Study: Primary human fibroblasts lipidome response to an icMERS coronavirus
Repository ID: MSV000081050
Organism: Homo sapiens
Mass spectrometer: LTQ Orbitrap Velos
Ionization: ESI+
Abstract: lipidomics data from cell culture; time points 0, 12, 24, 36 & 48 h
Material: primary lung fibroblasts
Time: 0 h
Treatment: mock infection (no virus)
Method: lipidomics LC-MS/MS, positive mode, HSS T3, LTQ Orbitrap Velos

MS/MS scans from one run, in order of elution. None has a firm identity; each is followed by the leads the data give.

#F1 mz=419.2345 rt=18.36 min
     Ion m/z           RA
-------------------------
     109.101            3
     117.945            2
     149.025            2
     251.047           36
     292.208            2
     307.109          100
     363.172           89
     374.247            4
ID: [M+H]+ of C24H35O4P; a weak lead is CC(C)(C)c1ccc(OP(=O)(O)Oc2ccccc2C(C)(C)C)c(C(C)(C)C)c1 or something close to it. Likely class: Organic phosphoric acids and derivatives.
Peak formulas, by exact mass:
251.047 = C12H12O4P+
307.109 = C16H20O4P+
363.172 = C20H28O4P+
Possible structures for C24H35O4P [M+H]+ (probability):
CC(C)(C)c1ccc(OP(=O)(O)Oc2ccccc2C(C)(C)C)c(C(C)(C)C)c1: 0.11
CC(C)(C)c1ccc(OP(=O)(O)Oc2ccc(C(C)(C)C)cc2C(C)(C)C)cc1 (in silico): 0.05
other: 0.84

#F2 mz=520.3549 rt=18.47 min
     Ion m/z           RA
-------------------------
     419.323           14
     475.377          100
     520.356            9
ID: Ion formula probably C30H51NO4P+. This scan alone may not settle the call.

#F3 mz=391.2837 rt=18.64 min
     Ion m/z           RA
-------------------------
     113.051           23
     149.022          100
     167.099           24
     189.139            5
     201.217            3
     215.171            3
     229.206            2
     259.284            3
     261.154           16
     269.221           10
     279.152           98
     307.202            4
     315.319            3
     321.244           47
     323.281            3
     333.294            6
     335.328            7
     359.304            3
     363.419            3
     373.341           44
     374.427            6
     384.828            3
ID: C24H39O4+; most likely C24H38O4 as [M+H]+. No structure assigned. Much of the strong signal is not assigned to this ion.

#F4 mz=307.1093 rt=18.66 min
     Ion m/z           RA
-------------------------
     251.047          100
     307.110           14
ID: Formula candidates: C17H20ClO3+ 0.16; C21H16NaO+ 0.10. Mass differences fit C4H8 to 251.047.

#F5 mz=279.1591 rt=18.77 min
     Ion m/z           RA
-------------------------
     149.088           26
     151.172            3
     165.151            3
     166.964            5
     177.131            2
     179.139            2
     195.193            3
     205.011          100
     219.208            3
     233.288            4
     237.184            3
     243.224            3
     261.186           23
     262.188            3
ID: The ion is C16H23O4+. This scan alone may not settle the call. Much of the strong signal is not assigned to this ion.

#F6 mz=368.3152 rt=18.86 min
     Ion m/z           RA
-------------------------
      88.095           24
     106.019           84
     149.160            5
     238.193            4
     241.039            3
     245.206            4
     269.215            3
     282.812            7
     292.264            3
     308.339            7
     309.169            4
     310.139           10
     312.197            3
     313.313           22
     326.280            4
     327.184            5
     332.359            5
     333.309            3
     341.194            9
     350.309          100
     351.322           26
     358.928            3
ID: Ion formula probably C22H42NO3+. Much of the strong signal is not assigned to this ion.

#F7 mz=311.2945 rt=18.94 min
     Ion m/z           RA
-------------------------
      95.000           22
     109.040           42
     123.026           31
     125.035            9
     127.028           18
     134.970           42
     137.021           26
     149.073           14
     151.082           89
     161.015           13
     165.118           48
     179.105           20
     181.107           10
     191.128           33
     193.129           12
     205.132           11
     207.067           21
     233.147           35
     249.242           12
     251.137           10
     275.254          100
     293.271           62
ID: Ion formula probably C20H39O2+. Much of the strong signal is not assigned to this ion.

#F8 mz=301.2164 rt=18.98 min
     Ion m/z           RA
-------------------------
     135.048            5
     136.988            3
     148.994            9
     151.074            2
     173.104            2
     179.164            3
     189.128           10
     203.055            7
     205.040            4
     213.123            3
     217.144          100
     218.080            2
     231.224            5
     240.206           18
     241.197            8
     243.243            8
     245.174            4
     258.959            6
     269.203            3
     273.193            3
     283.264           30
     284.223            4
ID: The ion is C20H29O2+. This scan alone may not settle the call. Much of the strong signal is not assigned to this ion.

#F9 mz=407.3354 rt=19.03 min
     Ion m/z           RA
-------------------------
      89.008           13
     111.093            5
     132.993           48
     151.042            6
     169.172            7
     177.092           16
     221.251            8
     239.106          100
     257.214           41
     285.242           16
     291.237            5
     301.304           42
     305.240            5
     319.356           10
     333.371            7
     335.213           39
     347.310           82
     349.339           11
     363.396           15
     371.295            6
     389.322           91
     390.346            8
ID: Ion formula probably C22H47O6+. This scan alone may not settle the call. Much of the strong signal is not assigned to this ion.

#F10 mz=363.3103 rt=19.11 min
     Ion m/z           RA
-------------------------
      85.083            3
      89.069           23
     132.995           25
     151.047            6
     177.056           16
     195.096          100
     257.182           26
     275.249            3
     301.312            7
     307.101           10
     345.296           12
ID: The ion is C20H43O5+. This scan alone may not settle the call. Much of the strong signal is not assigned to this ion.

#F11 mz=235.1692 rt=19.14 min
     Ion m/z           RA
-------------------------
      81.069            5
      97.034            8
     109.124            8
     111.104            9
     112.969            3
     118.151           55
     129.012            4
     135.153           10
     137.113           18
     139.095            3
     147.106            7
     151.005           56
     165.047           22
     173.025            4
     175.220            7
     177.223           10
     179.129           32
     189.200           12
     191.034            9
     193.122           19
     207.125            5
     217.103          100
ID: Ion formula probably C15H23O2+. Much of the strong signal is not assigned to this ion.

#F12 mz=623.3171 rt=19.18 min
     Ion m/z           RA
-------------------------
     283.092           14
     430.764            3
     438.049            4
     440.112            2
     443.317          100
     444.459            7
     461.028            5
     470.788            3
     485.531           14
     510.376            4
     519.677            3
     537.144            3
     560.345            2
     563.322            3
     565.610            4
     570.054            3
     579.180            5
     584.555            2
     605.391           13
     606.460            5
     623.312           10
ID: The ion is C27H53NaO12P+. This scan alone may not settle the call.

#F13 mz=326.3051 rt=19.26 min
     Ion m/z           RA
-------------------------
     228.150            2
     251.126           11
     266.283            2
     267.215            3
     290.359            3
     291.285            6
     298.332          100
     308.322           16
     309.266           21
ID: Ion formula probably C20H40NO2+. This scan alone may not settle the call. Much of the strong signal is not assigned to this ion.

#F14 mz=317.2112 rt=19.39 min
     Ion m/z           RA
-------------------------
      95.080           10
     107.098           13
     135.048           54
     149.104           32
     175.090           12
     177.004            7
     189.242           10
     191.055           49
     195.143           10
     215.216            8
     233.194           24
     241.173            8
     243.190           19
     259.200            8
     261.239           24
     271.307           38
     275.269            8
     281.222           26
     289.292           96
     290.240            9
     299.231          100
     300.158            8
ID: The ion is C20H29O3+. This scan alone may not settle the call. Much of the strong signal is not assigned to this ion.

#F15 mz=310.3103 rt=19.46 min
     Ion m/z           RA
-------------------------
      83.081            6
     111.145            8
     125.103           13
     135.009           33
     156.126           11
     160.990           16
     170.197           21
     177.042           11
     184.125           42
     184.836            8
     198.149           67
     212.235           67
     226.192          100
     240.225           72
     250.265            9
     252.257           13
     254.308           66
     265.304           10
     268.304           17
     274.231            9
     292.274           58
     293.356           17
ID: Ion formula probably C20H40NO+. Much of the strong signal is not assigned to this ion.

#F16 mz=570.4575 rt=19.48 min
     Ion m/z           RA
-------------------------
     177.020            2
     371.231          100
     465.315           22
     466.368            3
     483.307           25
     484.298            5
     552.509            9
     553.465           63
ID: Ion formula probably C29H64NO9+. This scan alone may not settle the call. Much of the strong signal is not assigned to this ion.

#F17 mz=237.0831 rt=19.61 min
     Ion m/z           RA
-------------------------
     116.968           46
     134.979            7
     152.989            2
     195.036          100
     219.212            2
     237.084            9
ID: Likely calcium adduct ion: CaC8H21O3S+.

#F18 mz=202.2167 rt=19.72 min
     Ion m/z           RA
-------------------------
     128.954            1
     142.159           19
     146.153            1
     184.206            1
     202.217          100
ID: C12H28NO+; most likely C12H27NO as [M+H]+. No structure assigned.
Peak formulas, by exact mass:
142.159 = C9H20N+
184.206 = C12H26N+
202.217 = C12H28NO+ precursor

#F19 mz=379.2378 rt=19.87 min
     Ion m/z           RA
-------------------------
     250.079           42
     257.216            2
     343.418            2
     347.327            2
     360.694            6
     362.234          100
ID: Ion formula probably C24H31N2O2+.
Peak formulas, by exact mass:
362.234 = C24H30N2O+•

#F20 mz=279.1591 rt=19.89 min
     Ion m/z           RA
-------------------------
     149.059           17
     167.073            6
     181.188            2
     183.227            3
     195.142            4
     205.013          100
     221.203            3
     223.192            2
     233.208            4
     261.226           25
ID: The ion is C16H23O4+. This scan alone may not settle the call. Much of the strong signal is not assigned to this ion.

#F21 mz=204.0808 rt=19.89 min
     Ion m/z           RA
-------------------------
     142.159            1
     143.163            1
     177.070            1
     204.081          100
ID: Ion formula probably C15H10N+. This scan alone may not settle the call.

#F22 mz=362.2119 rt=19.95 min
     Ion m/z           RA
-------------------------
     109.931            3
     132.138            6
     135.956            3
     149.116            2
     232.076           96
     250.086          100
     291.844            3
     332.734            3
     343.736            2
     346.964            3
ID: [M+H]+ of C24H27NO2; best candidate, uncertain: Octocrylene, CCCCC(CC)COC(=O)C(C#N)=C(c1ccccc1)c1ccccc1. Likely class: Benzene and substituted derivatives.
Peak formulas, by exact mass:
132.138 = C7H18NO+
232.076 = C16H10NO+
250.086 = C16H12NO2+
Possible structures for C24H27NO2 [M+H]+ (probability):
Octocrylene, CCCCC(CC)COC(=O)C(C#N)=C(c1ccccc1)c1ccccc1: 0.65
octyl 2-cyano-3,3-diphenylprop-2-enoate, CCCCCCCCOC(=O)C(C#N)=C(c1ccccc1)c1ccccc1: 0.06
octan-2-yl 2-cyano-3,3-diphenylprop-2-enoate, CCCCCCC(C)OC(=O)C(C#N)=C(c1ccccc1)c1ccccc1: 0.03
other: 0.26
